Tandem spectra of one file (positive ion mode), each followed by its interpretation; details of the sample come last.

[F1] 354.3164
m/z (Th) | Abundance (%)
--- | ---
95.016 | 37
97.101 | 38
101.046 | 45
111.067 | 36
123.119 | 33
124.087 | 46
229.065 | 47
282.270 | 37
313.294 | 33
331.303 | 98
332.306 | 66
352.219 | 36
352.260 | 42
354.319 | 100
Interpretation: Low-mass fragments fit 97.101 C7H13+. Formula: undetermined. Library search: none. Observed at 7.7 min.

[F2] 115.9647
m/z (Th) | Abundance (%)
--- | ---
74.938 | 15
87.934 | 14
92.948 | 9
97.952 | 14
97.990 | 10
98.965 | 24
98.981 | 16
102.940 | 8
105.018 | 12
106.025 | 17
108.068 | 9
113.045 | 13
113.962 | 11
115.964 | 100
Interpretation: Precursor loses C2H4 to 87.934. Formula: undetermined. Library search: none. Observed at 10.0 min.

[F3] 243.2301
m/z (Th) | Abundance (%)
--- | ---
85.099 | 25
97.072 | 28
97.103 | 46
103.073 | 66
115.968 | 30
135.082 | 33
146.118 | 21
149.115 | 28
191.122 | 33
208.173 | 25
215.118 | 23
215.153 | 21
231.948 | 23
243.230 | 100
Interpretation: Best ion formula, uncertain: C15H31O2+. This scan alone may not settle the call. Some main peaks are unassigned, so the spectrum may be mixed. Observed at 7.4 min.

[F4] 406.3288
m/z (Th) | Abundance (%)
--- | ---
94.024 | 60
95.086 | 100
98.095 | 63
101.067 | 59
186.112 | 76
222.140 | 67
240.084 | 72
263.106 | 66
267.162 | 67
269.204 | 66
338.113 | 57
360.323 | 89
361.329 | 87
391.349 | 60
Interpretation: Precursor loses CH2O2 to 360.323. Low-mass fragments fit 95.086 C7H11+. Formula: undetermined. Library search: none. Observed at 9.8 min.

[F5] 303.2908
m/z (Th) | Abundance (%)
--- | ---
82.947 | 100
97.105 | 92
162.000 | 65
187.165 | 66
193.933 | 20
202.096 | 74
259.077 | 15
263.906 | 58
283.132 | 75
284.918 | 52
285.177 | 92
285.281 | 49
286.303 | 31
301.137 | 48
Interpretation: Best ion formula, uncertain: C18H39O3+. This ion alone may not settle the call. Some main peaks are unassigned, so the spectrum may be mixed. Observed at 7.6 min.

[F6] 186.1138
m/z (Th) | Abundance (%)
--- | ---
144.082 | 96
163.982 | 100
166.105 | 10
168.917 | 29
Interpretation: Best ion formula, uncertain: C9H16NO3+. This ion alone may not settle the call. Observed at 9.4 min.

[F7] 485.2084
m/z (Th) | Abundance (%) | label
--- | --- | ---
87.043 | 42 | C4H7O2+
172.098 | 74 | C8H14NO3+
194.080 | 31 | 
251.129 | 37 | C14H19O4+
254.099 | 100 | 
255.099 | 50 | 
255.134 | 47 | 
260.144 | 37 | C19H18N+
268.115 | 65 | C11H19NNaO5+
312.838 | 31 | 
401.184 | 31 | C19H29O9+ (CH5N2NaO lost)
441.292 | 54 | 
465.360 | 34 | 
483.388 | 40 | 
Interpretation: Best ion formula, uncertain: C20H34N2NaO10+. This ion alone may not settle the call. Estimated probability 0.66. Observed at 8.8 min.

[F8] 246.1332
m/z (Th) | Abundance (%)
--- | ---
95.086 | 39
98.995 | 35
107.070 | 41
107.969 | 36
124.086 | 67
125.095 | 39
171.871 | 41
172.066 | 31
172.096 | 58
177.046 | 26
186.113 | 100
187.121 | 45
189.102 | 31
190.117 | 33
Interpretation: Precursor loses C2H4O2 to 186.113. Low-mass fragments fit 107.070 C4H11O3+, 95.086 C7H11+. Formula: undetermined. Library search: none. Observed at 8.1 min.

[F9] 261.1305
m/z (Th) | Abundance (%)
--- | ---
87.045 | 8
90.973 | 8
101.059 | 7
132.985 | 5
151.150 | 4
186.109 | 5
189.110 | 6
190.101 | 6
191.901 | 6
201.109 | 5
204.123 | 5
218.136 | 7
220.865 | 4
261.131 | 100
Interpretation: Precursor loses C2H4O2 to 201.109. Formula: undetermined. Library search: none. Observed at 9.2 min.

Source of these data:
Source: Homo sapiens
Mass spectrometer: maXis (Bruker Daltonics maXis series)
Preparation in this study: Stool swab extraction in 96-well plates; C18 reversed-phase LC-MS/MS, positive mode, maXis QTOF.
Material: human stool
Project: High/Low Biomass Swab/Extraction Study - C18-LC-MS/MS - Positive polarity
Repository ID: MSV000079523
